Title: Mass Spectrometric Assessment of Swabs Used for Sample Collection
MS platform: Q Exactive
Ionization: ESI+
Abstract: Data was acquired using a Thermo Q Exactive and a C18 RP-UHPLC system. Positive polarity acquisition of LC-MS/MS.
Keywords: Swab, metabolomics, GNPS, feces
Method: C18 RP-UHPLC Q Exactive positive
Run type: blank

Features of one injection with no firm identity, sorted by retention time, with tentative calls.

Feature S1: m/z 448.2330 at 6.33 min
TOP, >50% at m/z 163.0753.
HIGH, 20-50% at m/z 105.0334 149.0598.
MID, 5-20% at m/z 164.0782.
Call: C24H34NO7+; most likely C24H30O7 as [M+NH4]+. No structure assigned. Likely class: Benzene and substituted derivatives.
Annotated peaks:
  163.0753: C10H11O2+
  149.0598: C9H9O2+
  105.0334: C7H5O+

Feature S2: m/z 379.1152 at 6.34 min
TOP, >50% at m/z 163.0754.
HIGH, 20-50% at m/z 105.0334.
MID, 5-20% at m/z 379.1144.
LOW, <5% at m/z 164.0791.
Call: C20H20NaO6+; most likely C20H20O6 as [M+Na]+. No structure assigned. Likely class: Benzene and substituted derivatives.
Annotated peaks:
  379.1144: precursor
  163.0754: C10H11O2+
  105.0334: C7H5O+
Chance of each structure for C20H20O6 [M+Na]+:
  CC(COC(=O)C(C)OC(=O)c1ccccc1)OC(=O)c1ccccc1 (in silico), p=0.06
  CC(COC(=O)c1ccccc1)OC(=O)C(C)OC(=O)c1ccccc1 (in silico), p=0.04
  not listed, p=0.90

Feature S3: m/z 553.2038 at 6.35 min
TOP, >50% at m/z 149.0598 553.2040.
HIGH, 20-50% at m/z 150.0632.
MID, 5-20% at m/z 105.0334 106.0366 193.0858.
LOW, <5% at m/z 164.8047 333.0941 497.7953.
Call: C28H34NaO10+; most likely C28H34O10 as [M+Na]+. No structure assigned. Another ion of the same compound would help confirm this.
Annotated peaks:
  553.2040: precursor
  333.0941: C15H18NaO7+
  193.0858: C11H13O3+
  149.0598: C9H9O2+
  105.0334: C7H5O+

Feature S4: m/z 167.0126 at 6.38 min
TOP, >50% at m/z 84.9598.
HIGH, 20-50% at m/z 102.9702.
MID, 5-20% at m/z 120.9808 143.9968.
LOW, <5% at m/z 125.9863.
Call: Likely inorganic or metal-containing ion.

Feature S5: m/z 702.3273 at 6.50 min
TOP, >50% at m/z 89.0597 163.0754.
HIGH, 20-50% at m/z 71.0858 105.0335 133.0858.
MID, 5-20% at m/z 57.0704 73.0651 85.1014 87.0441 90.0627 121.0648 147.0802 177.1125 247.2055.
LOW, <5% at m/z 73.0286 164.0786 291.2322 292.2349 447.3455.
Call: Best ion formula, uncertain: C40H48NO10+. Another ion of the same compound would help confirm this.
Annotated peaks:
  247.2055: C17H27O+
  163.0754: C10H11O2+
  147.0802: C10H11O+
  121.0648: C8H9O+
  105.0335: C7H5O+
  87.0441: C4H7O2+
  85.1014: C6H13+
  73.0651: C4H9O+
  71.0858: C5H11+
  57.0704: C4H9+

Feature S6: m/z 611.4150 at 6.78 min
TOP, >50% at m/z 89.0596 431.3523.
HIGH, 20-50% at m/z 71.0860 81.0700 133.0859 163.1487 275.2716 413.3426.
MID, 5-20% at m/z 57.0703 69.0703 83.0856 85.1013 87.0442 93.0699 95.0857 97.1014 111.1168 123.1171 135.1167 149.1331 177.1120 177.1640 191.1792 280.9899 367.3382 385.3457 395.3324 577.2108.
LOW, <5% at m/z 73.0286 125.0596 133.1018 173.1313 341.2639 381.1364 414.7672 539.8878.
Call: C34H59O9+; most likely C34H58O9 as [M+H]+. No structure assigned.
Annotated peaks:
  431.3523: C28H47O3+ (loss of C6H12O6)
  413.3426: C28H45O2+ (loss of C6H14O7)
  385.3457: C27H45O+
  191.1792: C14H23+
  177.1640: C13H21+
  163.1487: C12H19+
  149.1331: C11H17+
  135.1167: C10H15+
  133.1018: C10H13+
  125.0596: C7H9O2+
  123.1171: C9H15+
  111.1168: C8H15+
  97.1014: C7H13+
  95.0857: C7H11+
  93.0699: C7H9+
  87.0442: C4H7O2+
  85.1013: C6H13+
  83.0856: C6H11+
  81.0700: C6H9+
  73.0286: C3H5O2+
  71.0860: C5H11+
  69.0703: C5H9+
  57.0703: C4H9+

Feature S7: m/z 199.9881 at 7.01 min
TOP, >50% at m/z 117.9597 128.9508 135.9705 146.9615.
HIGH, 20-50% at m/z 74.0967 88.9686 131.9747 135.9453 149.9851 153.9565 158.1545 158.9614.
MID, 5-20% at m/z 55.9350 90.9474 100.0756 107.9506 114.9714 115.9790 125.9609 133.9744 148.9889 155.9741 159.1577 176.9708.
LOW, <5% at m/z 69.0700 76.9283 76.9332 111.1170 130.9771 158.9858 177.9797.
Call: Likely inorganic or metal-containing ion.

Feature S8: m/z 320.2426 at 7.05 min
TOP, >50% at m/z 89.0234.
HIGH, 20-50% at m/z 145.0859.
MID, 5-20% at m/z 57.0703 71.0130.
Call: [M+NH4]+ of C16H30O5; best candidate, uncertain: dibutyl 2-butoxybutanedioate, CCCCOC(=O)CC(OCCCC)C(=O)OCCCC.
Annotated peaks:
  145.0859: C7H13O3+ (loss of C9H21NO2)
  89.0234: C3H5O3+
  71.0130: C3H3O2+
  57.0703: C4H9+
Chance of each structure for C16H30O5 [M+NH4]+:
  dibutyl 2-butoxybutanedioate, CCCCOC(=O)CC(OCCCC)C(=O)OCCCC, p=0.55
  bis(2-methylpropyl) 2-(2-methylpropoxy)butanedioate, CC(C)COC(=O)CC(OCC(C)C)C(=O)OCC(C)C, p=0.15
  bis(2-methylpropyl) 2-butoxybutanedioate, CCCCOC(CC(=O)OCC(C)C)C(=O)OCC(C)C, p=0.04
  not listed, p=0.26

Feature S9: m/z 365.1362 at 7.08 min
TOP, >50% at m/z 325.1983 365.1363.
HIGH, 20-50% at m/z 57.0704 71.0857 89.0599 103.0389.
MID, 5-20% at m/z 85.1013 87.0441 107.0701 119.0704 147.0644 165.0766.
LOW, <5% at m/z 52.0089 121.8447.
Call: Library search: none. Formula: undetermined. Small ions: 119.0704 C5H11O3+, 107.0701 C4H11O3+, 103.0389 C4H7O3+, 89.0599 C4H9O2+, 87.0441 C4H7O2+, 85.1013 C6H13+, 71.0857 C5H11+, 57.0704 C4H9+. Commonly read as 89.0599 (polyethylene glycol unit), though other structures fit.

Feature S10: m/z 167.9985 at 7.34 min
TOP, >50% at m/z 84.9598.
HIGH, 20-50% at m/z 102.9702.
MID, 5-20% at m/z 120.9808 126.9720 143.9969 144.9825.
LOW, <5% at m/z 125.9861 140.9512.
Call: Likely inorganic or metal-containing ion.

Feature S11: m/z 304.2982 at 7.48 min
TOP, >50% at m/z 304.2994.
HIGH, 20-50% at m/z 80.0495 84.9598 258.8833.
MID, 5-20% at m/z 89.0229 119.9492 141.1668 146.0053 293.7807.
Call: The ion is C21H38N+. A better scan would help confirm this.

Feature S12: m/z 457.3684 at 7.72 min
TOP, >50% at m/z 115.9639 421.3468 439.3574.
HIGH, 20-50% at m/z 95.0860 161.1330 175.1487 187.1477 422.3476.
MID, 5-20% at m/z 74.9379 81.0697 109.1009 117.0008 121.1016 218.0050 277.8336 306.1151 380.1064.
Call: Best ion formula, uncertain: C30H49O3+. A better scan would help confirm this.
Annotated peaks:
  439.3574: C30H47O2+ (loss of H2O)
  421.3468: C30H45O+ (loss of 2 H2O)
  187.1477: C14H19+
  175.1487: C13H19+
  161.1330: C12H17+
  121.1016: C9H13+
  109.1009: C8H13+
  95.0860: C7H11+
  81.0697: C6H9+

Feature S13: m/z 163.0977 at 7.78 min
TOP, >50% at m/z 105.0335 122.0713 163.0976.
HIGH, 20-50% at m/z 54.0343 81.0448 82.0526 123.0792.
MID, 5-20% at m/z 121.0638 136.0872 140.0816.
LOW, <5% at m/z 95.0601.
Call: The ion is C8H11N4+.
Annotated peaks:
  163.0976: precursor
  136.0872: C7H10N3+ (loss of HCN)
  123.0792: C6H9N3+•
  122.0713: C6H8N3+ (loss of C2H3N)
  121.0638: C6H7N3+•
  81.0448: C4H5N2+ (loss of C4H6N2)
  54.0343: C3H4N+ (loss of C5H7N3)

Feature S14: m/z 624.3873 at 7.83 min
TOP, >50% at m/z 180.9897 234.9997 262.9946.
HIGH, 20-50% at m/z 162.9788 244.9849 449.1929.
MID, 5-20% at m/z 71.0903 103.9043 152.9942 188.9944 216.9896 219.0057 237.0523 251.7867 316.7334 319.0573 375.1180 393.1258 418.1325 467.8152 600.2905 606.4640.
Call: Best ion formula, uncertain: C30H59NO10P+.
Annotated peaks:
  319.0573: C12H16O8P+
  262.9946: C8H8O8P+
  244.9849: C8H6O7P+
  237.0523: C8H14O6P+
  234.9997: C7H8O7P+
  219.0057: C7H8O6P+
  216.9896: C7H6O6P+
  188.9944: C6H6O5P+
  180.9897: C4H6O6P+
  162.9788: C4H4O5P+
  152.9942: C3H6O5P+

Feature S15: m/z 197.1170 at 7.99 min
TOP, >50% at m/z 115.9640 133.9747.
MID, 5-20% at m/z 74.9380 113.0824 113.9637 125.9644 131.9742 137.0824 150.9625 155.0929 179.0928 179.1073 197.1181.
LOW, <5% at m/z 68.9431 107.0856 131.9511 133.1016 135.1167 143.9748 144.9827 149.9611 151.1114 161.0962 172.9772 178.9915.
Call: The ion is C11H17O3+. Some main peaks are unassigned, so the spectrum may be mixed.

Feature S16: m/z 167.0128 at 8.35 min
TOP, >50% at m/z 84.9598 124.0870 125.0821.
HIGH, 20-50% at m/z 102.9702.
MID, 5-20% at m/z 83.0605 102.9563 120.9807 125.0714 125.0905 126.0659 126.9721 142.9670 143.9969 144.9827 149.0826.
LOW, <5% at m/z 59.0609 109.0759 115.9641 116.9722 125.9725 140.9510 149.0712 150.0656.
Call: Likely inorganic or metal-containing ion. A better scan would help confirm this.
